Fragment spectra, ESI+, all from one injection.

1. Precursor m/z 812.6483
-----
95.085 / 73 (C7H11+)
97.101 / 65 (C7H13+)
109.101 / 50 (C8H13+)
120.966 / 129
184.073 / 999 (C5H15NO4P+)
185.077 / 134
186.077 / 54
207.997 / 756
264.268 / 101 (C18H34N+)
265.271 / 100
266.275 / 45
292.299 / 74 (C20H38N+)
339.289 / 99 (C21H39O3+)
349.345 / 48 (C24H45O+)
367.319 / 138 (C23H43O3+)
390.276 / 144 (C20H41NO4P+)
395.351 / 202 (C25H47O3+)
421.367 / 83 (C27H49O3+)
423.382 / 806 (C27H51O3+)
605.549 / 182 (C39H73O4+)
627.530 / 73
-----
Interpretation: Tentatively the lipid PE O-42:3 (C47H90NO7P, [M+H]+). Confidence 0.51. RT = 3868 s

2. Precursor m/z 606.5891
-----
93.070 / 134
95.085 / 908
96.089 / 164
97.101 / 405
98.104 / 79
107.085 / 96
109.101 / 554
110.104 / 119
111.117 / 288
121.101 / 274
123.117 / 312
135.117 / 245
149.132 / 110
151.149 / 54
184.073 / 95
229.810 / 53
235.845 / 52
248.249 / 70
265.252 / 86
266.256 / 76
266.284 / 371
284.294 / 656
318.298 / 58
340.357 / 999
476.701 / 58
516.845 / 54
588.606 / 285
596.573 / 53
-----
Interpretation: Fragments with one fitting formula: 149.132 C11H17+, 135.117 C10H15+, 123.117 C9H15+, 121.101 C9H13+, 111.117 C8H15+, 109.101 C8H13+, 107.085 C8H11+, 97.101 C7H13+, 95.085 C7H11+, 93.070 C7H9+. No confident formula. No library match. RT = 3885 s

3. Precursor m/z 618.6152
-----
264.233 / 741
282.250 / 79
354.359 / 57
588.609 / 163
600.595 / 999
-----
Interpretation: The ion is C41H80NO2+. A better scan would help confirm this. RT = 3889 s

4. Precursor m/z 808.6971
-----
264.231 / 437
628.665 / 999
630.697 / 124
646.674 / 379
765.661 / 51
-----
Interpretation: The ion is C49H94NO7+. A better scan would help confirm this. RT = 3864 s

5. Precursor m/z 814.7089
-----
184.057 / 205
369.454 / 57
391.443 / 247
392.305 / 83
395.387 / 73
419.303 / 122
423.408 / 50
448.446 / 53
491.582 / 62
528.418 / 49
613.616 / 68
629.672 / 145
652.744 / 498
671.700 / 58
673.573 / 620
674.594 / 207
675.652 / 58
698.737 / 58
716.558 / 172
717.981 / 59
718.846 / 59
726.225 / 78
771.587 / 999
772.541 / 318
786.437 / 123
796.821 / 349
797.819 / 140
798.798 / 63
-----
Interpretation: Tentative composition C48H96NO8+. A better scan would help confirm this. Some main peaks are unassigned, so the spectrum may be mixed. RT = 3866 s

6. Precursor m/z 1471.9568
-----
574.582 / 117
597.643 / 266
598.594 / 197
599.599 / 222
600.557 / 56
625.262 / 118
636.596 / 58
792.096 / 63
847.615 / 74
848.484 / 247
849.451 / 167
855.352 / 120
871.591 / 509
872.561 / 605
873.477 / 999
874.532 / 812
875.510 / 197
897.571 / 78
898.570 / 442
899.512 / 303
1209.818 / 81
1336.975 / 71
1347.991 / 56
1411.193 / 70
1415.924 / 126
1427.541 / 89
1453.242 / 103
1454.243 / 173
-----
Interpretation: Tentative composition C81H142NaO17P2+. A better scan would help confirm this. Some main peaks are unassigned, so the spectrum may be mixed. RT = 3849 s

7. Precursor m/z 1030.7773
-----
91.054 / 203 (C7H7+)
93.070 / 153 (C7H9+)
95.085 / 276 (C7H11+)
97.101 / 89 (C7H13+)
105.070 / 147 (C8H9+)
107.085 / 94 (C8H11+)
109.101 / 181 (C8H13+)
117.070 / 140 (C9H9+)
119.085 / 161 (C9H11+)
121.101 / 77 (C9H13+)
123.117 / 88 (C9H15+)
129.070 / 72 (C10H9+)
131.085 / 193 (C10H11+)
133.101 / 107 (C10H13+)
143.085 / 65 (C11H11+)
145.101 / 129 (C11H13+)
157.101 / 54 (C12H13+)
159.117 / 85 (C12H15+)
161.132 / 55 (C12H17+)
201.163 / 63 (C15H21+)
239.237 / 61 (C16H31O+)
267.268 / 55 (C18H35O+)
282.279 / 999 (C18H36NO+)
310.310 / 645 (C20H40NO+)
313.273 / 52 (C19H37O3+)
341.304 / 89 (C21H41O3+)
623.502 / 678
651.534 / 972
-----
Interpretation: Tentative composition C61H109NO9P+. A better scan would help confirm this. Confidence 0.70. RT = 3860 s.
Structure candidates for C61H108NO9P [M+H]+, most likely first: CCC=CCC=CCC=CCCCCCCCCCC(=O)OCC(COP(=O)(O)OCCNC(=O)CCCCCCCCCCCCCCC)OC(=O)CCCCCCCCCC=CCC=CCC=CCC (0.06); CCC=CCC=CCC=CCC=CCC=CCC=CCCCCCCCCCCCCCCCCC(=O)OCC(COP(=O)(O)OCCNC(=O)CCCCCCCCCCCCCCC)OC(=O)CCC (0.03); CCC=CCC=CCC=CCCCCCCCCCC(=O)OC(COC(=O)CCCCCCC=CCC=CCC=CCCCCC)COP(=O)(O)OCCNC(=O)CCCCCCCCCCCCCCC (0.03); something else (0.88)

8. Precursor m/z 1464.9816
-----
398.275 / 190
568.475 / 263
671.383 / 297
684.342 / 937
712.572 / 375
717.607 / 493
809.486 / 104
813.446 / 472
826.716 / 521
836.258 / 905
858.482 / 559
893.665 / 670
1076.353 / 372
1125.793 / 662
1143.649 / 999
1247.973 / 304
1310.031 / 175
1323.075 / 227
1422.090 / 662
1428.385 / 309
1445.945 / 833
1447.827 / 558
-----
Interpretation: Tentative composition C81H144NO17P2+. RT = 3873 s

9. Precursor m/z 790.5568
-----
125.000 / 49 (C2H6O4P+)
184.073 / 999 (C5H15NO4P+)
185.077 / 132
186.077 / 48
-----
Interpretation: Tentatively the lipid PS 36:1 (C42H80NO10P, [M+H]+). The call may need more than this one scan. Confidence 0.59. RT = 3880 s

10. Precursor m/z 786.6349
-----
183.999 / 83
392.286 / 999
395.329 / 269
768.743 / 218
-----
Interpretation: Tentative composition C45H89NO7P+. RT = 3856 s

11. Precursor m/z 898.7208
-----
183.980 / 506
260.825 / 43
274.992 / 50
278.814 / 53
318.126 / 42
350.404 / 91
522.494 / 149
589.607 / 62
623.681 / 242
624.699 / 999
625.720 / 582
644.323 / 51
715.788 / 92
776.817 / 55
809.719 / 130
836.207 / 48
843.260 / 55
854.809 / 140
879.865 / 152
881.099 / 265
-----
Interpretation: Tentative composition C52H101NO8P+. A better scan would help confirm this. RT = 3883 s

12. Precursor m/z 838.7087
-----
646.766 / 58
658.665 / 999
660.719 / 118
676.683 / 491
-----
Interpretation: The ion is C50H96NO8+. A better scan would help confirm this. RT = 3875 s

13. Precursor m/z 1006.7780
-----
91.054 / 104 (C7H7+)
93.070 / 62 (C7H9+)
95.085 / 198 (C7H11+)
97.101 / 61 (C7H13+)
105.070 / 103 (C8H9+)
107.085 / 47 (C8H11+)
109.101 / 113 (C8H13+)
117.070 / 56 (C9H9+)
119.085 / 157 (C9H11+)
121.101 / 59 (C9H13+)
123.117 / 75 (C9H15+)
131.085 / 66 (C10H11+)
133.101 / 109 (C10H13+)
137.132 / 46 (C10H17+)
147.117 / 54 (C11H15+)
203.179 / 166 (C15H23+)
267.268 / 56 (C18H35O+)
269.226 / 51 (C20H29+)
282.279 / 999 (C18H36NO+)
310.310 / 134 (C20H40NO+)
313.273 / 128 (C19H37O3+)
341.304 / 966 (C21H41O3+)
395.315 / 65 (C24H43O4+)
599.502 / 126 (C39H67O4+)
627.534 / 875 (C41H71O4+)
-----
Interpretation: Tentative composition C59H109NO9P+. Confidence 0.68. RT = 3887 s.
Structure candidates for C59H108NO9P [M+H]+, most likely first: CCCCCC=CCC=CCC=CCC=CCCCC(=O)OC(COC(=O)CCCCCCCCCCCCCCCCC)COP(=O)(O)OCCNC(=O)CCCCCCCCCCCCCCC (0.25); CCCCCC=CCC=CCC=CCC=CCCCC(=O)OCC(COP(=O)(O)OCCNC(=O)CCCCCCCCCCCCCCC)OC(=O)CCCCCCCCCCCCCCCCC (0.20); something else (0.55)

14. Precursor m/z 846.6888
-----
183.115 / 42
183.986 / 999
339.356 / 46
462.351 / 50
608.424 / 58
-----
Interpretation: Tentative composition C48H97NO8P+. A better scan would help confirm this. RT = 3878 s

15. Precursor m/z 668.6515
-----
95.085 / 78 (C7H11+)
97.101 / 43 (C7H13+)
109.101 / 41 (C8H13+)
156.138 / 51 (C9H18NO+)
252.268 / 87 (C17H34N+)
264.268 / 647 (C18H34N+)
265.252 / 228 (C18H33O+)
269.247 / 69 (C17H33O2+)
282.279 / 944 (C18H36NO+)
297.278 / 122 (C19H37O2+)
300.289 / 958 (C18H38NO2+)
318.300 / 344 (C18H40NO3+)
325.309 / 54 (C21H41O2+)
368.388 / 302 (C24H50NO+)
412.378 / 52 (C25H50NO3+)
632.632 / 284 (C42H82NO2+ (loss of 2 H2O))
650.643 / 999 (C42H84NO3+ (loss of H2O))
-----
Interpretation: Probably Cer 42:0;O3, C42H85NO4, as [M+H]+. Confidence 0.71. RT = 3888 s

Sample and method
Sample origin: Mus musculus
Acquired on: LTQ Orbitrap Velos
Sample metadata: treatment: mock (PBS); time: 1 days; method: LC-MS/MS lipidomics, positive mode, C18 150 mm; extract: MPLEx chloroform/methanol, lipid phase; material: brain cortex; strain: C57BL/6J
Title: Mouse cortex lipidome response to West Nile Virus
